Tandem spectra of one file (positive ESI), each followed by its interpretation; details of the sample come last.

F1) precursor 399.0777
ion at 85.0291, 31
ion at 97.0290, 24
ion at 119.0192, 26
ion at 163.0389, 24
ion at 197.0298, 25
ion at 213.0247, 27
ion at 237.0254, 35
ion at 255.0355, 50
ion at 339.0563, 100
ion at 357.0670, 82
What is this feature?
Precursor loses C2H2O to 357.0670, C2H4O2 to 339.0563, C6H10O5 to 237.0254. Ranked ion formulas (unconfirmed): C13H19O14+ (65% of fragment height). If right, neutral C13H18O14, [M+H]+. If C13H19O14+: fragments: 357.0670 C11H17O13+, 339.0563 C11H15O12+, 255.0355 C7H11O10+, 237.0254 C7H9O9+, 213.0247 C5H9O9+, 197.0298 C5H9O8+, 163.0389 C9H7O3+, 97.0290 C5H5O2+, 85.0291 C4H5O2+. Collision energy 27.5.

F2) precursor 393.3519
ion at 55.0552, 45 <C4H7+>
ion at 57.0708, 25 <C4H9+>
ion at 69.0707, 35 <C5H9+>
ion at 81.0706, 65 <C6H9+>
ion at 83.0863, 100 <C6H11+>
ion at 95.0861, 22 <C7H11+>
ion at 107.0861, 25 <C8H11+>
ion at 145.1012, 21 <C11H13+>
ion at 157.1008, 23 <C12H13+>
ion at 393.3515, 99 <C29H45+ (precursor)>
Which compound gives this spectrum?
Tentative composition C29H45+. (p = 0.83). Collision energy 27.5.
Structure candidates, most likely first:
  7alpha-Hydroxystigmasterol, CCC(C=CC(C)C1CCC2C3C(O)C=C4CC(O)CCC4(C)C3CCC12C)C(C)C as [M+H-2H2O]+ 8%
  CCC(C=CC(C)C1CCC2C3C=CC4=CC=CCC4(C)C3CCC12C)C(C)C as [M+H]+ 5%
  CCC(C=CC(C)C1CCC2C3CC=C4CC(O)CC(O)C4(C)C3CCC12C)C(C)C as [M+H-2H2O]+ 5%
  none of these 82%

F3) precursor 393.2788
ion at 81.0706, 74 <C6H9+>
ion at 91.0549, 55 <C7H7+>
ion at 93.0705, 90 <C7H9+>
ion at 95.0497, 55 <C6H7O+>
ion at 95.0861, 72 <C7H11+>
ion at 105.0704, 97 <C8H9+>
ion at 107.0859, 54 <C8H11+>
ion at 119.0859, 100 <C9H11+>
ion at 145.1012, 72 <C11H13+>
ion at 157.1014, 55 <C12H13+>
Annotation?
Likely formula C27H36O2 ([M+H]+, ion C27H37O2+). Class: Prenol lipids. (p = 0.74). Collision energy 27.5.
Structure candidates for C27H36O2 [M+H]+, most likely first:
  3-hydroxy-10'-apo-alpha-carotenal, CC(C=CC=O)=CC=CC=C(C)C=CC=C(C)C=CC1C(C)=CC(O)CC1(C)C 37%
  none of these 63%

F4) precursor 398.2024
ion at 57.0344, 35 <C3H5O+>
ion at 69.0343, 38 <C4H5O+>
ion at 69.0707, 52 <C5H9+>
ion at 73.0292, 78 <C3H5O2+>
ion at 85.0291, 100 <C4H5O2+>
ion at 97.0290, 62 <C5H5O2+>
ion at 115.0394, 57 <C5H7O3+>
ion at 127.0393, 30 <C6H7O3+>
ion at 145.0496, 48 <C6H9O4+>
ion at 163.0603, 37 <C6H11O5+>
Annotation?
Tentatively C=C(C)CCOC1OC(COC2OCC(O)C(O)C2O)C(O)C(O)C1O or a related isomer (C16H28O10, [M+NH4]+). Class: Fatty Acyls. (p = 0.52). Collision energy 27.5.

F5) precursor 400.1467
ion at 57.0343, 2
ion at 69.0344, 2
ion at 73.0292, 1
ion at 85.0290, 2
ion at 97.0291, 2
ion at 98.9760, 1
ion at 136.0619, 100 <C5H6N5+>
ion at 163.0393, 2
ion at 268.1046, 7 <C10H14N5O4+ (loss of C5H8O4)>
ion at 400.1457, 2 <C15H22N5O8+ (precursor)>
What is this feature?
Tentatively Nc1ncnc2c1ncn2C1OC(COC2OC(CO)C(O)C2O)C(O)C1O or a related isomer (C15H21N5O8, [M+H]+). Class: Purine nucleosides. (p = 0.51). Collision energy 27.5.
Structure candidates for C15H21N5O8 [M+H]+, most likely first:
  Nc1ncnc2c1ncn2C1OC(COC2OC(CO)C(O)C2O)C(O)C1O 34%
  Nc1ncnc2c1ncn2C1OC(CO)C(OC2OC(CO)C(O)C2O)C1O 18%
  Nc1ncnc2c1ncn2C1OC(CO)C(O)C1OC1OC(CO)C(O)C1O 11%
  Nc1ncnc2c1ncn2C1OC(COC2OCC(O)C(O)C2O)C(O)C1O 4%
  OCC1OC(Nc2ncnc3c2ncn3C2OC(CO)C(O)C2O)C(O)C1O 4%
  none of these 29%

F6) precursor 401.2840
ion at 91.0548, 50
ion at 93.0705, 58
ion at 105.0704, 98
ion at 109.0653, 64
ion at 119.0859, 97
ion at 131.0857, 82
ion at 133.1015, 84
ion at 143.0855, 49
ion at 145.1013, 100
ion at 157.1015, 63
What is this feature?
Ranked ion formulas (unconfirmed): C29H37O+ (88% of fragment height). If C29H37O+: fragment formulas: 157.1015 C12H13+, 145.1013 C11H13+, 143.0855 C11H11+, 133.1015 C10H13+, 131.0857 C10H11+, 119.0859 C9H11+, 109.0653 C7H9O+, 105.0704 C8H9+, 93.0705 C7H9+, 91.0548 C7H7+. Collision energy 27.5.

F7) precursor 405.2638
ion at 67.0551, 41 <C5H7+>
ion at 79.0549, 38 <C6H7+>
ion at 81.0707, 48 <C6H9+>
ion at 91.0549, 41 <C7H7+>
ion at 93.0705, 49 <C7H9+>
ion at 95.0861, 40 <C7H11+>
ion at 105.0703, 42 <C8H9+>
ion at 119.0857, 33 <C9H11+>
ion at 133.1016, 34 <C10H13+>
ion at 387.2139, 100
Annotation?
Composition C24H37O5+; not identified further. (p = 0.99). Collision energy 27.5.

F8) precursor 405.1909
ion at 105.0703, 8 <C8H9+>
ion at 107.0496, 8 <C7H7O+>
ion at 123.0443, 9 <C7H7O2+>
ion at 131.0493, 8 <C9H7O+>
ion at 163.0755, 13 <C10H11O2+>
ion at 167.0704, 100 <C9H11O3+>
ion at 193.0861, 19 <C11H13O3+>
ion at 270.0524, 11
ion at 315.0499, 45
ion at 331.0812, 63
Annotation?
Likely formula C22H28O7 ([M+H]+, ion C22H29O7+). (p = 0.83). Collision energy 27.5.
Structure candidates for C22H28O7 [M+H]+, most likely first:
  COc1cc(CCC(=O)CC(O)CCc2cc(OC)c(O)c(OC)c2)ccc1O 21%
  COc1cc(CCC(=O)c2c(O)cc(O)c(CCC(C)C)c2O)cc(OC)c1O 3%
  none of these 76%

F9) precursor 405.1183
ion at 163.0754, 7 <C10H11O2+>
ion at 167.0704, 46 <C9H11O3+>
ion at 193.0860, 9 <C11H13O3+>
ion at 242.0573, 6
ion at 270.0524, 19 <C15H10O5+•>
ion at 287.0547, 9 <C15H11O6+ (loss of C5H10O3)>
ion at 315.0498, 74 <C16H11O7+ (loss of C4H10O2)>
ion at 316.0571, 9
ion at 331.0811, 100 <C17H15O7+ (loss of C3H6O2)>
ion at 405.1180, 78 <C20H21O9+ (precursor)>
What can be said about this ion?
Likely formula C20H20O9 ([M+H]+, ion C20H21O9+). (p = 0.83). Collision energy 27.5.

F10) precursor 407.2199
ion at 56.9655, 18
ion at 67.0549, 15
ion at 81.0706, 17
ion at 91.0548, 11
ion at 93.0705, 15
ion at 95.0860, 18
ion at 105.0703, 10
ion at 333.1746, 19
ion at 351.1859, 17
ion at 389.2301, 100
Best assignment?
Tentative composition C24H32NaO4+. Collision energy 27.5.

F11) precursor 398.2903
ion at 67.0551, 12 <C5H7+>
ion at 69.0343, 28 <C4H5O+>
ion at 81.0706, 11 <C6H9+>
ion at 86.0607, 100 <C4H8NO+>
ion at 87.0447, 69 <C4H7O2+>
ion at 93.0706, 12 <C7H9+>
ion at 104.0711, 82 <C4H10NO2+>
ion at 277.2166, 16 <C18H29O2+ (loss of C4H11NO3)>
ion at 295.2267, 24 <C18H31O3+ (loss of C4H9NO2)>
ion at 398.2894, 35 <C22H40NO5+ (precursor)>
Annotation?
Likely formula C22H39NO5 ([M+H]+, ion C22H40NO5+). (p = 0.87). Collision energy 27.5.

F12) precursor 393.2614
ion at 67.0550, 3 <C5H7+>
ion at 69.0706, 2 <C5H9+>
ion at 79.0548, 2 <C6H7+>
ion at 81.0705, 3 <C6H9+>
ion at 91.0547, 2 <C7H7+>
ion at 93.0704, 3 <C7H9+>
ion at 95.0862, 4 <C7H11+>
ion at 105.0703, 2 <C8H9+>
ion at 109.1015, 2 <C8H13+>
ion at 393.2614, 100 <C21H38NaO5+ (precursor)>
What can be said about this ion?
Likely formula C21H38O5 ([M+Na]+, ion C21H38NaO5+). (p = 0.75). Collision energy 27.5.

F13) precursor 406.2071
ion at 76.0223, 27
ion at 84.0451, 32
ion at 85.0654, 43 <C5H9O+>
ion at 116.0169, 26
ion at 131.0857, 24 <C10H11+>
ion at 162.0220, 27
ion at 191.1066, 27 <C12H15O2+>
ion at 209.1173, 33 <C12H17O3+ (loss of C6H15NO6)>
ion at 227.1279, 48 <C12H19O4+ (loss of C6H13NO5)>
ion at 259.1113, 100
Best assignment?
Composition C18H32NO9+; not identified further. (p = 1.00). Collision energy 27.5.

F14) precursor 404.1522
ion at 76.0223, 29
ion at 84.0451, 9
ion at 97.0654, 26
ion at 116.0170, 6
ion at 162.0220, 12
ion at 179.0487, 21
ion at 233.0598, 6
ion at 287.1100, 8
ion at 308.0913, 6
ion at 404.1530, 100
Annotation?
Fragments with one fitting formula: 97.0654 C6H9O+. Collision energy 27.5.

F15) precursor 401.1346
ion at 89.0391, 8 <C7H5+>
ion at 117.0338, 23 <C8H5O+>
ion at 136.0390, 2
ion at 145.0284, 55 <C9H5O2+>
ion at 149.0598, 8 <C9H9O2+>
ion at 167.0705, 6 <C9H11O3+>
ion at 177.0547, 100 <C10H9O3+>
ion at 179.0821, 2
ion at 217.0862, 2
ion at 383.1494, 6
What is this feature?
Likely formula C20H20N2O7 ([M+H]+, ion C20H21N2O7+). (p = 0.77). Collision energy 27.5.
Structure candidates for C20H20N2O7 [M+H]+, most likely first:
  COc1cc(C=CC(=O)Nc2ccc(O)cc2C(=O)NC(C)C(=O)O)ccc1O (in silico) 7%
  COc1cc(C=CC(=O)OCC(=O)Nc2cc(C)c(C)cc2[N+](=O)[O-])ccc1O 4%
  none of these 89%

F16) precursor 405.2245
ion at 67.0550, 3 <C5H7+>
ion at 69.0706, 2 <C5H9+>
ion at 79.0548, 2 <C6H7+>
ion at 81.0706, 4 <C6H9+>
ion at 93.0705, 3 <C7H9+>
ion at 95.0863, 3 <C7H11+>
ion at 105.0702, 2 <C8H9+>
ion at 109.1015, 2 <C8H13+>
ion at 119.0857, 2 <C9H11+>
ion at 405.2248, 100 <C21H34NaO6+ (precursor)>
Annotation?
Tentative composition C21H34NaO6+. (p = 0.63). Collision energy 27.5.

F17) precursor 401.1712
ion at 130.0654, 43 <C9H8N+>
ion at 146.0602, 19 <C9H8NO+>
ion at 158.0603, 56 <C10H8NO+>
ion at 159.0679, 26 <C10H9NO+•>
ion at 160.0760, 41 <C10H10NO+>
ion at 167.0704, 39 <C9H11O3+>
ion at 181.0498, 33 <C9H9O4+>
ion at 336.1236, 85 <C20H18NO4+ (loss of CH7NO2)>
ion at 383.1494, 75
ion at 384.1443, 100 <C21H22NO6+ (loss of NH3)>
Best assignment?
Tentative composition C21H25N2O6+. (p = 0.59). Collision energy 27.5.

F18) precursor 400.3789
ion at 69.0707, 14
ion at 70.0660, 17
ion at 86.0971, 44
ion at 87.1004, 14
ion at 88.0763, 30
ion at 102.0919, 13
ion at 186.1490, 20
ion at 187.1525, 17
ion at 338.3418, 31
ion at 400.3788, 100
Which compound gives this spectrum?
Fragments with one fitting formula: 102.0919 C5H12NO+, 88.0763 C4H10NO+. Collision energy 27.5.

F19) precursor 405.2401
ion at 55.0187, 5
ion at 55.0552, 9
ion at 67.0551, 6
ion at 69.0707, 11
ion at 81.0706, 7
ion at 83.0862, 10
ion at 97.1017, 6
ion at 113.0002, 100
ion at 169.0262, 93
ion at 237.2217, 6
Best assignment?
Fragments with one fitting formula: 97.1017 C7H13+, 83.0862 C6H11+. Ranked ion formulas (unconfirmed): C20H38O6P+ (64% of fragment height). Collision energy 27.5.

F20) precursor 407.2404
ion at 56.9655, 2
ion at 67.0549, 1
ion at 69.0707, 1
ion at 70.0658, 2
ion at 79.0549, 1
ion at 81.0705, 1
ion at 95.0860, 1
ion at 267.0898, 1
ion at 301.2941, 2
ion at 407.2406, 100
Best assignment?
Fragments with one fitting formula: 95.0860 C7H11+, 79.0549 C6H7+, 70.0658 C4H8N+. Often a marker: 70.0658 (proline immonium); isomers are possible. Collision energy 27.5.

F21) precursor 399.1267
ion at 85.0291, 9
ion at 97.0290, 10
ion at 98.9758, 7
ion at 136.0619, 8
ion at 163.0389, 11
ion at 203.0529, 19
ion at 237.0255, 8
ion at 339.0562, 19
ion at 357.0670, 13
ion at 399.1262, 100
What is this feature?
Fragments with one fitting formula: 136.0619 C5H6N5+, 97.0290 C5H5O2+. Often a marker: 136.0619 (protonated adenine); isomers are possible. Collision energy 27.5.

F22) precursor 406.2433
ion at 133.1015, 69 <C10H13+>
ion at 167.0705, 94 <C9H11O3+>
ion at 168.0734, 51
ion at 173.1327, 33 <C13H17+>
ion at 191.1432, 48 <C13H19O+>
ion at 209.1537, 69 <C13H21O2+ (loss of C6H15NO6)>
ion at 227.1646, 66 <C13H23O3+ (loss of C6H13NO5)>
ion at 246.1492, 48
ion at 316.0536, 75
ion at 332.0846, 100
What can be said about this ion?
Tentative composition C19H36NO8+. Class: Prenol lipids. (p = 0.61). Collision energy 27.5.

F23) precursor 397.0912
ion at 121.0287, 12 <C7H5O2+>
ion at 165.0184, 21 <C8H5O4+>
ion at 283.0602, 100 <C16H11O5+ (loss of C5H6O3)>
ion at 309.0757, 9 <C18H13O5+ (loss of C3H4O3)>
ion at 323.0913, 33 <C19H15O5+ (loss of C2H2O3)>
ion at 349.0707, 25 <C20H13O6+ (loss of CH4O2)>
ion at 351.0864, 9 <C20H15O6+ (loss of CH2O2)>
ion at 361.0708, 11 <C21H13O6+ (loss of 2 H2O)>
ion at 379.0814, 24 <C21H15O7+ (loss of H2O)>
ion at 397.0919, 34 <C21H17O8+ (precursor)>
What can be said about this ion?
Likely formula C21H16O8 ([M+H]+, ion C21H17O8+). (p = 0.77). Collision energy 27.5.

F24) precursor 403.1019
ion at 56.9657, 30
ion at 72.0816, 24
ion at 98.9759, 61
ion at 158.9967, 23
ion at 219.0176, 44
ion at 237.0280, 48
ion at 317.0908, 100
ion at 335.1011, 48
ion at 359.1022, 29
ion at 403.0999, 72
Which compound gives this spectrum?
Likely calcium adduct ion: CaC14H23N2O9+. (p = 0.55). Collision energy 27.5.

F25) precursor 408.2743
ion at 58.0660, 12 <C3H8N+>
ion at 59.0738, 10
ion at 67.0549, 1
ion at 79.0549, 2
ion at 91.0548, 1
ion at 100.0761, 5 <C5H10NO+>
ion at 107.0495, 3
ion at 107.0859, 1
ion at 118.0865, 100 <C5H12NO2+>
ion at 408.2755, 51 <C23H38NO5+ (precursor)>
Identity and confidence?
Tentative composition C23H38NO5+. (p = 0.74). Collision energy 27.5.

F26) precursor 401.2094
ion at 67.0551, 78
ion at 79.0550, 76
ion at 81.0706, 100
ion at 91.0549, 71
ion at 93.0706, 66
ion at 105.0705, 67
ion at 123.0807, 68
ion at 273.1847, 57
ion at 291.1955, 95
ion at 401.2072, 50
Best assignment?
Fragments with one fitting formula: 123.0807 C8H11O+, 105.0705 C8H9+, 91.0549 C7H7+. Often a marker: 91.0549 (benzyl or tropylium); isomers are possible. Collision energy 27.5.

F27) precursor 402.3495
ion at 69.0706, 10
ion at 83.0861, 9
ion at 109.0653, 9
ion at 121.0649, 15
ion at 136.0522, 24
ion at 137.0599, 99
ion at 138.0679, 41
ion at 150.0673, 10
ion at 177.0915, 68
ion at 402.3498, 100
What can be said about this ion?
Fragments with one fitting formula: 137.0599 C8H9O2+, 121.0649 C8H9O+, 109.0653 C7H9O+, 83.0861 C6H11+. Collision energy 27.5.

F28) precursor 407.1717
ion at 145.0761, 23 <C9H9N2+>
ion at 146.0602, 25 <C9H8NO+>
ion at 160.0758, 23 <C10H10NO+>
ion at 174.0790, 30 <C10H10N2O+•>
ion at 279.0928, 21 <C20H11N2+ (loss of C2H12N2O4)>
ion at 317.1287, 45 <C20H17N2O2+ (loss of C2H6N2O2)>
ion at 318.1243, 25 <C19H16N3O2+ (loss of C3H7NO2)>
ion at 334.1548, 35 <C20H20N3O2+ (loss of C2H3NO2)>
ion at 346.1551, 100 <C21H20N3O2+ (loss of CH3NO2)>
ion at 363.1816, 23 <C21H23N4O2+ (loss of CO2)>
Which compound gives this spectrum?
Likely formula C22H22N4O4 ([M+H]+, ion C22H23N4O4+). (p = 0.80). Collision energy 27.5.

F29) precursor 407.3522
ion at 67.0551, 24 <C5H7+>
ion at 81.0706, 8 <C6H9+>
ion at 95.0497, 11 <C6H7O+>
ion at 95.0861, 7 <C7H11+>
ion at 99.0447, 8 <C5H7O2+>
ion at 123.0444, 15 <C7H7O2+>
ion at 125.0599, 9 <C7H9O2+>
ion at 141.0547, 100 <C7H9O3+>
ion at 389.3419, 9 <C26H45O2+ (loss of H2O)>
ion at 407.3531, 36 <C26H47O3+ (precursor)>
What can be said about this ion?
Likely formula C26H46O3 ([M+H]+, ion C26H47O3+). (p = 0.83). Collision energy 27.5.
Structure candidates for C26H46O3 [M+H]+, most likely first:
  2-heptadecyl-4-hydroxy-2,3,4,6,7,8-hexahydrochromen-5-one, CCCCCCCCCCCCCCCCCC1CC(O)C2=C(CCCC2=O)O1 11%
  CC(C)CCCC(C)CCCC(C)CCCC1(C)CCC2=C(CCC(O)C2=O)O1 (in silico) 7%
  3-henicos-1-enyloxane-2,6-dione, CCCCCCCCCCCCCCCCCCCC=CC1CCC(=O)OC1=O 3%
  none of these 79%

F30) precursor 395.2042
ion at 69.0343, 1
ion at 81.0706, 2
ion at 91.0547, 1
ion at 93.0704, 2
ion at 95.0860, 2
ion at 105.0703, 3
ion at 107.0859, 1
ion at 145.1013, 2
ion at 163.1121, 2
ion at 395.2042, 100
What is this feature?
Fragments with one fitting formula: 163.1121 C11H15O+, 145.1013 C11H13+, 107.0859 C8H11+, 105.0703 C8H9+, 95.0860 C7H11+, 93.0704 C7H9+, 91.0547 C7H7+. Often a marker: 91.0547 (benzyl or tropylium); isomers are possible. Collision energy 27.5.

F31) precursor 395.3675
ion at 67.0551, 25 <C5H7+>
ion at 69.0708, 25 <C5H9+>
ion at 81.0706, 58 <C6H9+>
ion at 95.0862, 38 <C7H11+>
ion at 105.0702, 29 <C8H9+>
ion at 133.1016, 29 <C10H13+>
ion at 145.1013, 61 <C11H13+>
ion at 147.1168, 24 <C11H15+>
ion at 159.1172, 37 <C12H15+>
ion at 395.3677, 100 <C29H47+ (precursor)>
What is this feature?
Tentative composition C29H47+. The call may need more than this one scan. (p = 0.60). Collision energy 27.5.

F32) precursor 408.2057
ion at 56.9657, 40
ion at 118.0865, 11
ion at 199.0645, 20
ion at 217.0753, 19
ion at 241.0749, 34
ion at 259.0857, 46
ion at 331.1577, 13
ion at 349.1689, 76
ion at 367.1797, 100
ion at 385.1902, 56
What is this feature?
Likely metal adduct ion. (p = 0.63). Collision energy 27.5.

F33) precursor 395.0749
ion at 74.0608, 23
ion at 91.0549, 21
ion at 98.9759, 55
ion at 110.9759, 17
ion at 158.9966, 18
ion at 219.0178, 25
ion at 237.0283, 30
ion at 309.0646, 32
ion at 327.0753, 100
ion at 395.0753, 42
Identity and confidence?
Fragments with one fitting formula: 91.0549 C7H7+. Often a marker: 91.0549 (benzyl or tropylium); isomers are possible. Collision energy 27.5.

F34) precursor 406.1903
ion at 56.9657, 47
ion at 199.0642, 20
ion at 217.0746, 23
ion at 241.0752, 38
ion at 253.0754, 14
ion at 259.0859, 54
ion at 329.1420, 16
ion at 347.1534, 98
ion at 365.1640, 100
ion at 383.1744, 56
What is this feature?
Likely metal adduct ion. (p = 0.68). Collision energy 27.5.

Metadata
Organism listed for the study: Phyllostachys edulis
Instrument: Q Exactive
Dataset: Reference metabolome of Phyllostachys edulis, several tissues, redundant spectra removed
